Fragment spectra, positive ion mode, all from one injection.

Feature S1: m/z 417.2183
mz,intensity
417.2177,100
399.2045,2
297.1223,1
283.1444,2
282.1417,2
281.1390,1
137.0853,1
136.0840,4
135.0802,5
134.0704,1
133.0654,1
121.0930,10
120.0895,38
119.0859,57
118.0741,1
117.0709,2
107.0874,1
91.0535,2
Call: Low-mass fragments fit 119.0859 C9H11+. Tentative formulas, best first: C26H29N2O3+ (78% of fragment height). Retention time: 0.6 min.

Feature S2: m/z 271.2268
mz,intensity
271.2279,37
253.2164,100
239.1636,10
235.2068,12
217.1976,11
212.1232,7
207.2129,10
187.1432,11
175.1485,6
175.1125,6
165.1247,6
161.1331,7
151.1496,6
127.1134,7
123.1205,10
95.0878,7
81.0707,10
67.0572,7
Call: Precursor loses H2O to 253.2164, 2 H2O to 235.2068. Tentative formulas, best first: C16H31O3+ (34% of fragment height). Assuming C16H31O3+: fragments: 253.2164 C16H29O2+, 235.2068 C16H27O+, 175.1485 C13H19+, 81.0707 C6H9+. Retention time: 0.7 min.

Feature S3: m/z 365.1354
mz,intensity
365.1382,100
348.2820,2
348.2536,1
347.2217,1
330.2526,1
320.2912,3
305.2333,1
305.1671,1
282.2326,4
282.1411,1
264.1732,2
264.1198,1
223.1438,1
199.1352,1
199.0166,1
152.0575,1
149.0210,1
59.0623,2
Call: The ion is C20H22NaO5+. This ion alone may not settle the call. Retention time: 1.1 min.

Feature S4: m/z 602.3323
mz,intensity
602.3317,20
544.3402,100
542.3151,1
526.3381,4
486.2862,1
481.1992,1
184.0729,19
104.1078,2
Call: Tentative formulas, best first: C33H48NO9+ (95% of fragment height). Retention time: 1.4 min.

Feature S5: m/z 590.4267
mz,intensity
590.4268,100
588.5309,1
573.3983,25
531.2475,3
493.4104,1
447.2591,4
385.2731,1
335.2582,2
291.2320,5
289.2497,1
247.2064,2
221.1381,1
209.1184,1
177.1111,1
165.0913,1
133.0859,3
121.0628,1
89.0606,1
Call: [M+NH4]+ of C31H56O9; a weak lead is CCCCCCCCCc1ccc(OCCOCCOCCOCCOCCOCCOCCOCCO)cc1 or something close to it. Class: Phenol ethers. Retention time: 1.5 min.
Fragment ions: 247.2064 C17H27O+; 291.2320 C19H31O2+; 447.2591 C22H39O9+; 573.3983 C31H57O9+ (NH3 lost); 590.4268 precursor
Ranked candidates for C31H56O9 [M+NH4]+: 0.42 CCCCCCCCCc1ccc(OCCOCCOCCOCCOCCOCCOCCOCCO)cc1; 0.11 CCCCCCC(C)(C)c1ccc(OCCOCCOCCOCCOCCOCCOCCOCCO)cc1; 0.04 CCCCC(CCCC)c1ccc(OCCOCCOCCOCCOCCOCCOCCOCCO)cc1; 0.04 CCC(C)CCC(CC)c1ccc(OCCOCCOCCOCCOCCOCCOCCOCCO)cc1; 0.39 none of these

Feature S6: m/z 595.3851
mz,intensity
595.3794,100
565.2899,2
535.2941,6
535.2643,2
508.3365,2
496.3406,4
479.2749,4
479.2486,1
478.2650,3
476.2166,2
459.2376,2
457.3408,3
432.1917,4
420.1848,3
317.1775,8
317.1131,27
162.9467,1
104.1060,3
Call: [M+Na]+ of C31H56O9; a weak lead is CCCCCCCCCc1ccc(OCCOCCOCCOCCOCCOCCOCCOCCO)cc1 or something close to it. This ion alone may not settle the call. Retention time: 1.5 min.

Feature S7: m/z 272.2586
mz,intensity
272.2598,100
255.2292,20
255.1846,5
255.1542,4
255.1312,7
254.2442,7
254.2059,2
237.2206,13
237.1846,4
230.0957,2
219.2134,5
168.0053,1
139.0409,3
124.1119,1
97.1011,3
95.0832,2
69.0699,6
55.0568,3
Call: The ion is C16H34NO2+. Retention time: 1.7 min.

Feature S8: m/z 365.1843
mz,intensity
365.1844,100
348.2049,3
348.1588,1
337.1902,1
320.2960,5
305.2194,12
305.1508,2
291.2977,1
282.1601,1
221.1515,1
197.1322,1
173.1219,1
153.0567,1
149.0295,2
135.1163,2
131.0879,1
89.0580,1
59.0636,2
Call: Precursor loses NH3 to 348.1588, CO to 337.1902. Retention time: 1.8 min.

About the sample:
Organism or sample type: Mus musculus
This injection: medium: high fat diet for 10 weeks; genotype: wild type; method: QTOF positive mode; material: liver
Title: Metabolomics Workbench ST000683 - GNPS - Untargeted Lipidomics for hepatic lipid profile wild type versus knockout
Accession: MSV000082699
